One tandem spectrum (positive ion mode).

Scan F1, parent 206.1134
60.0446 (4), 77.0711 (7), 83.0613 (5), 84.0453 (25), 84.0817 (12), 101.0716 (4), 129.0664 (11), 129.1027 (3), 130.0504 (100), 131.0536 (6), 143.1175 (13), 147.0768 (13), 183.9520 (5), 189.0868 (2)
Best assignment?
Low-mass fragments fit 147.0768 C5H11N2O3+, 130.0504 C5H8NO3+, 129.0664 C5H9N2O2+, 77.0711 C2H9N2O+. No confident formula. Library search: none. Retention 88 s.

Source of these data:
Organism: Homo sapiens
Acquired on: Q Exactive
Material: cultured cells
Time: 0.16 h
Treatment: Propionate
Study: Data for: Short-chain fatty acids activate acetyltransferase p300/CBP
